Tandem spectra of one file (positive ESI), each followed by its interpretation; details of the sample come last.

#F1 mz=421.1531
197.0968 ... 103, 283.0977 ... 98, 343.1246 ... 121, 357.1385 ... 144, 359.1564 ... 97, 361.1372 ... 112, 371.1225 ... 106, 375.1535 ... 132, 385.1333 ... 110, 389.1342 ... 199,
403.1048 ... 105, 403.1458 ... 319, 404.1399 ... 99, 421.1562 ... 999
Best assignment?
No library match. No formula scored well. Losses from the precursor: 2 H2O to 385.1333, CH2O2 + H2O to 357.1385. RT 173 s.

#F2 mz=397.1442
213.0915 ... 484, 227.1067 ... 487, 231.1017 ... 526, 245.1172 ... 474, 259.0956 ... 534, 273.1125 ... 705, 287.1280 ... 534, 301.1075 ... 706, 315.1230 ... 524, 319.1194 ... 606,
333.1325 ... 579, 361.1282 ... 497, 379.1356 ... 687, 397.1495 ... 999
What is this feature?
Probably not a sample metabolite as such: calcium adduct ion, CaC14H31NO7S+. RT 212 s.

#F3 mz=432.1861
273.1125 ... 457 = C16H17O4+, 291.1227 ... 557 = C16H19O5+, 301.1068 ... 579 = C17H17O5+, 319.1177 ... 894 = C17H19O6+, 333.1337 ... 628 = C18H21O6+ loss of CH9NO4, 337.0957 ... 458, 337.1259 ... 548, 347.1127 ... 475 = C18H19O7+ loss of CH11NO3, 351.1441 ... 951 = C18H23O7+ loss of CH7NO3, 361.1259 ... 463,
365.1237 ... 531 = C18H21O8+ loss of CH9NO2, 369.1575 ... 470, 379.1398 ... 961 = C19H23O8+ loss of 2 H2O + NH3, 397.1537 ... 999
Identity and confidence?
Likely formula C19H26O10 ([M+NH4]+, ion C19H30NO10+). RT 203 s.

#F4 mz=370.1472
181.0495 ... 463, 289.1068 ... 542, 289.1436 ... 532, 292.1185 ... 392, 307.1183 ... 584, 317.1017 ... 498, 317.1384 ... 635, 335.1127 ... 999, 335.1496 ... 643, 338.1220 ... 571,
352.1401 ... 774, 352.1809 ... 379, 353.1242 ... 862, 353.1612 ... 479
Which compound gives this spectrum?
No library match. No formula scored well. Losses from the precursor: CH4O to 338.1220. RT 187 s.

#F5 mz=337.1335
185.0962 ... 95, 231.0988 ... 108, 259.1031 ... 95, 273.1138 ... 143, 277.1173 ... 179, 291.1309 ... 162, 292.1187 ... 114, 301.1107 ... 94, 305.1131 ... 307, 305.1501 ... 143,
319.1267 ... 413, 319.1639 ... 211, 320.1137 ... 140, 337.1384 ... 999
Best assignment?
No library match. No formula scored well. RT 174 s.

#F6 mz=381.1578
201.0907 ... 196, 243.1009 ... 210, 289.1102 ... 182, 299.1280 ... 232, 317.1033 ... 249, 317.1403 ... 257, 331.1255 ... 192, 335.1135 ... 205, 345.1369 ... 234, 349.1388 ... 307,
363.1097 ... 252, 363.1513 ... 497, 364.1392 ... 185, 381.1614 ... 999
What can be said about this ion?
Probably not a sample metabolite as such: calcium adduct ion, CaC15H32NO5Cl+. RT 184 s.

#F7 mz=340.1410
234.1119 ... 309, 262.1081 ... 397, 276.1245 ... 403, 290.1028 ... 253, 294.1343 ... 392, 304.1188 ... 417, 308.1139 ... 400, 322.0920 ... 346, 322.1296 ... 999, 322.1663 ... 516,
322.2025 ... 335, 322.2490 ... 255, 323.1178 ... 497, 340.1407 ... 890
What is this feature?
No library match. No formula scored well. Losses from the precursor: H2O to 322.1296, CH4O to 308.1139, CH2O2 + H2O to 276.1245. RT 170 s.

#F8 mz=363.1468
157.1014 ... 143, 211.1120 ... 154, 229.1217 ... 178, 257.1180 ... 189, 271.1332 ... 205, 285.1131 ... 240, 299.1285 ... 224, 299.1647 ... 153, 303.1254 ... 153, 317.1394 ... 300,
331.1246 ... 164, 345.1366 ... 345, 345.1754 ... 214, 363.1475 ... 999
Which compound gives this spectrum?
Probably not a sample metabolite as such: calcium adduct ion, CaC15H30NO4Cl+. RT 211 s.

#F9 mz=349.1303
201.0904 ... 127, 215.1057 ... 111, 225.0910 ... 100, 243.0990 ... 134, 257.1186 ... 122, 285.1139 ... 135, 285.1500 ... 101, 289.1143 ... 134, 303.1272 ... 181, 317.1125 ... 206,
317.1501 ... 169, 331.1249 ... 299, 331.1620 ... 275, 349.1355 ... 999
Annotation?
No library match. No formula scored well. Losses from the precursor: CH2O2 + H2O to 285.1139. RT 185 s.

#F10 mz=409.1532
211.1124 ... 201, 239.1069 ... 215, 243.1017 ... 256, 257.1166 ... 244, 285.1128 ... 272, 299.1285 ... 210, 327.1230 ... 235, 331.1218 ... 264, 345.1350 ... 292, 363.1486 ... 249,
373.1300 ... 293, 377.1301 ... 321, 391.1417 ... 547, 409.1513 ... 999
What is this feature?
Probably not a sample metabolite as such: calcium adduct ion, CaC16H32NO6Cl+. RT 193 s.

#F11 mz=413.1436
201.0908 ... 574 = C13H13O2+, 243.1012 ... 715 = C15H15O3+, 271.0970 ... 719 = C16H15O4+, 289.1080 ... 594 = C16H17O5+, 303.1244 ... 583, 331.1186 ... 691 = C18H19O6+ loss of CH6O4, 335.1150 ... 609, 349.1302 ... 849, 359.1099 ... 598, 377.1216 ... 738,
378.1185 ... 683, 381.1240 ... 531, 395.1364 ... 999, 396.1265 ... 624
Identity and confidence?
Likely formula C19H24O10 ([M+H]+, ion C19H25O10+). RT 176 s.

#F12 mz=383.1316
215.1065 ... 342 = C14H15O2+, 231.1007 ... 348 = C14H15O3+, 259.0958 ... 344 = C15H15O4+, 273.1129 ... 412 = C16H17O4+, 287.0921 ... 396 = C16H15O5+ loss of C2H8O4, 301.1079 ... 419 = C17H17O5+ loss of CH6O4, 305.1054 ... 347, 319.1185 ... 585 = C17H19O6+ loss of CH2O2 + H2O, 337.1314 ... 399, 347.1136 ... 491 = C18H19O7+ loss of 2 H2O,
351.1163 ... 442, 365.1286 ... 767, 365.1701 ... 393, 383.1357 ... 999 = precursor
What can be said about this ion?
Likely formula C18H22O9 ([M+H]+, ion C18H23O9+). RT 181 s.

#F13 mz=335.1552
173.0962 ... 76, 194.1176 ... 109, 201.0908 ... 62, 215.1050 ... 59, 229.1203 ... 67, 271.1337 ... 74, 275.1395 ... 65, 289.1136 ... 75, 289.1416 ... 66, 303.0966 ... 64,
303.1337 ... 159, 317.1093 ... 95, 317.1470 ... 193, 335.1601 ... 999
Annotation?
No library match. No formula scored well. Losses from the precursor: C2H6O to 289.1136. RT 181 s.

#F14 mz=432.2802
87.0441 ... 52 = C4H7O2+, 89.0597 ... 999 = C4H9O2+, 107.0703 ... 24, 131.0704 ... 22, 133.0859 ... 693 = C6H13O3+, 177.1122 ... 198 = C8H17O4+, 221.1382 ... 31, 283.1748 ... 22, 351.1072 ... 25, 371.2263 ... 21,
379.1417 ... 26, 397.1039 ... 22, 397.1575 ... 23, 415.2535 ... 153 = C18H39O10+ loss of NH3
Best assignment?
[M+NH4]+ of C18H38O10, probably Nonaethylene glycol, OCCOCCOCCOCCOCCOCCOCCOCCOCCO. RT 176 s.
Possible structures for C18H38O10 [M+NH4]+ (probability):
  Nonaethylene glycol, OCCOCCOCCOCCOCCOCCOCCOCCOCCO (87%)
  other (13%)

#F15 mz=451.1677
95.0491 ... 156 = C6H7O+, 295.0971 ... 156 = C18H15O4+, 299.1281 ... 153 = C18H19O4+, 327.1246 ... 160 = C22H17NO2+•, 369.1331 ... 203, 373.1333 ... 225 = C20H23NO4S+•, 387.1520 ... 184 = C24H23N2OS+ loss of CH2O2 + H2O, 391.1457 ... 153, 401.1320 ... 168 = C24H21N2O2S+ loss of CH6O2, 405.1621 ... 145 = C24H25N2O2S+ loss of CH2O2,
415.1399 ... 220, 419.1419 ... 311 = C24H23N2O3S+ loss of CH4O, 433.1563 ... 422, 451.1666 ... 999 = precursor
Best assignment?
Ion formula probably C25H27N2O4S+. RT 187 s.

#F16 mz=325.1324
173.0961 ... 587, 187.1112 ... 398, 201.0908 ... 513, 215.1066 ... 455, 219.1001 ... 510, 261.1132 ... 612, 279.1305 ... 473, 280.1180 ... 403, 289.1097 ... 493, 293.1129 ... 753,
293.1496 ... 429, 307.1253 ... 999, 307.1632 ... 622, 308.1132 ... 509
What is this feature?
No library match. No formula scored well. RT 180 s.

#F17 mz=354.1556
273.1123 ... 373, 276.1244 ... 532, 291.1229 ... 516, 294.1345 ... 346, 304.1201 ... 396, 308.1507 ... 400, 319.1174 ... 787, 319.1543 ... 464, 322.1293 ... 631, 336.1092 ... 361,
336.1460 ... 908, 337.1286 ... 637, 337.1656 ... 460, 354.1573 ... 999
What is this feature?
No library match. No formula scored well. Losses from the precursor: NH3 to 337.1286, H2O to 336.1460, CH4O to 322.1293, CH2O2 to 308.1507. RT 208 s.

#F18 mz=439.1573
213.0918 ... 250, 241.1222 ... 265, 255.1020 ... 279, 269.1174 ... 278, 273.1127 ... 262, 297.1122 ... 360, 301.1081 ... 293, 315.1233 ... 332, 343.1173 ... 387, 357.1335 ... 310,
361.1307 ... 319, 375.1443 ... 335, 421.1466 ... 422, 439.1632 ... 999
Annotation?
Reads as metal adduct ion. RT 217 s.

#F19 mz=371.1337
173.0960 ... 636 = C12H13O+, 177.0908 ... 597 = C11H13O2+, 189.0913 ... 538 = C12H13O2+, 201.0912 ... 731 = C13H13O2+, 229.0855 ... 598 = C14H13O3+, 247.0961 ... 754 = C14H15O4+, 261.1091 ... 625, 275.0923 ... 722 = C15H15O5+ loss of C2H8O4, 289.1074 ... 823 = C16H17O5+ loss of CH6O4, 307.1180 ... 826 = C16H19O6+ loss of CH2O2 + H2O,
335.1136 ... 948 = C17H19O7+ loss of 2 H2O, 336.1111 ... 635, 353.1210 ... 999, 354.1178 ... 668
Which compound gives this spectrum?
Likely formula C17H22O9 ([M+H]+, ion C17H23O9+). RT 176 s.

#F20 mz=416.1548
289.1072 ... 364 = C16H17O5+, 303.0862 ... 323 = C16H15O6+, 307.1176 ... 322 = C16H19O6+, 317.1021 ... 513 = C17H17O6+ loss of CH9NO4, 317.1391 ... 324, 321.0977 ... 332 = C16H17O7+ loss of C2H9NO3, 335.1127 ... 763 = C17H19O7+ loss of CH7NO3, 345.1347 ... 281, 353.1239 ... 550 = C17H21O8+ loss of CH5NO2, 363.1072 ... 681 = C18H19O8+ loss of 2 H2O + NH3,
363.1450 ... 417, 381.1154 ... 999, 381.1632 ... 306, 399.1252 ... 437
Which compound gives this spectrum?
Likely formula C18H22O10 ([M+NH4]+, ion C18H26NO10+). RT 170 s.

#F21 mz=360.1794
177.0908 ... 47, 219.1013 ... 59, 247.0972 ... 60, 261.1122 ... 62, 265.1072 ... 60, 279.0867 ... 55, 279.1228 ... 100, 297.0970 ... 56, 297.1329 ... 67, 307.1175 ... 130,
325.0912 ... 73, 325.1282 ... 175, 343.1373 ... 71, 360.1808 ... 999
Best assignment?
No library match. No formula scored well. RT 183 s.

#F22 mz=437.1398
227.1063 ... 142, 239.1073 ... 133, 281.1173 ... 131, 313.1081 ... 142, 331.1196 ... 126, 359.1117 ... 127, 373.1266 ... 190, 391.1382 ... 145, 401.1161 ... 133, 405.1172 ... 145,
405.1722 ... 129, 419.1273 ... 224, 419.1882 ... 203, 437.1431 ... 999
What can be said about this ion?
Reads as metal adduct ion. RT 196 s.

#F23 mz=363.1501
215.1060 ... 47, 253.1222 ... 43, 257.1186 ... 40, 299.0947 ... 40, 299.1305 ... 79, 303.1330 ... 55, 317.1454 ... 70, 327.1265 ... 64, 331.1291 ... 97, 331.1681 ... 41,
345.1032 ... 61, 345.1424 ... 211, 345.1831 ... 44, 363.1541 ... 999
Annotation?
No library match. No formula scored well. Losses from the precursor: CH2O2 to 317.1454. RT 169 s.

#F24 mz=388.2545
87.0442 ... 32, 89.0598 ... 999 = C4H9O2+, 133.0859 ... 702 = C6H13O3+, 177.1122 ... 200 = C8H17O4+, 221.1379 ... 25, 283.1747 ... 30, 289.1068 ... 32, 307.1172 ... 43, 325.1280 ... 31, 327.2013 ... 30,
335.1121 ... 52, 353.1233 ... 74, 371.1315 ... 33, 371.2279 ... 228 = C16H35O9+ loss of NH3
Which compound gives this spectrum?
[M+NH4]+ of C16H34O9, probably Octaethylene glycol, OCCOCCOCCOCCOCCOCCOCCOCCO. RT 168 s.
Possible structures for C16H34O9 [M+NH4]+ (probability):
  Octaethylene glycol, OCCOCCOCCOCCOCCOCCOCCOCCO (88%)
  other (12%)

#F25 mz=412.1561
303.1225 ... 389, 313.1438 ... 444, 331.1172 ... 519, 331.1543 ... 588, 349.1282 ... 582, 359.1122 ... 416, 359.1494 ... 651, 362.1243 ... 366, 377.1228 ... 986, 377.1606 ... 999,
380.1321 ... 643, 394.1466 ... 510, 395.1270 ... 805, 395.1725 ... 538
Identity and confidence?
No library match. No formula scored well. Losses from the precursor: H2O to 394.1466. RT 204 s.

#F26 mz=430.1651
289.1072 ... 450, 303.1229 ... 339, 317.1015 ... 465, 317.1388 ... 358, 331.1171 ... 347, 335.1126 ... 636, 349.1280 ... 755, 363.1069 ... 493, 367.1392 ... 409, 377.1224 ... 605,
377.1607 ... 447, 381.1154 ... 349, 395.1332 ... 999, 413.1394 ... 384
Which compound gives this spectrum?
Reads as metal adduct ion. RT 210 s.

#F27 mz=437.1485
239.1075 ... 161 = C16H15O2+, 255.1017 ... 153 = C16H15O3+, 327.1241 ... 166, 331.1232 ... 144 = C24H15N2+, 355.1161 ... 214, 359.1195 ... 222, 373.1302 ... 289 = C23H19NO4+•, 377.1320 ... 137, 391.1455 ... 250 = C26H19N2O2+ loss of CH2O2, 401.1220 ... 276,
402.1188 ... 141, 405.1251 ... 312 = C26H17N2O3+ loss of CH4O, 419.1391 ... 633 = C27H19N2O3+ loss of H2O, 437.1487 ... 999 = precursor
Identity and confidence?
Ion formula probably C27H21N2O4+. This scan alone may not settle the call. RT 166 s.

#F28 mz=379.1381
227.1066 ... 198 = C15H15O2+, 255.1003 ... 171, 269.1177 ... 167 = C17H17O3+, 273.1128 ... 185 = C16H17O4+, 287.1294 ... 175, 301.1095 ... 203, 315.1241 ... 257, 333.1354 ... 265, 343.1536 ... 162, 347.1225 ... 264,
347.1614 ... 174, 361.1323 ... 305, 361.1711 ... 230, 379.1409 ... 999 = precursor
Best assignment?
Composition C19H23O8+; not identified further. RT 200 s.

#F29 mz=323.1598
189.0900 ... 57, 203.1048 ... 50, 217.0840 ... 51, 231.0991 ... 62, 259.0946 ... 69, 273.1233 ... 295 = C15H17N2O3+ loss of CH6O2, 277.1154 ... 97, 287.1314 ... 51, 291.0975 ... 72, 291.1342 ... 133 = C15H19N2O4+ loss of CH4O,
305.1110 ... 152, 305.1492 ... 355 = C16H21N2O4+ loss of H2O, 306.1346 ... 62 = C16H20NO5+ loss of NH3, 323.1608 ... 999 = precursor
Best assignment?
Ion formula probably C16H23N2O5+. RT 171 s.

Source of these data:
Source given for the study: environmental samples
Mass spectrometer: Q Exactive
Run details: extract: solid phase extraction (PPL), methanol; material: dissolved organic matter from seawater (PPL extract); setting: Station M; method: C18 reverse phase, Q Exactive, positive ESI
Study: Lab ETNP 2017 and 2018
Tags: DOM, marine metabolomes
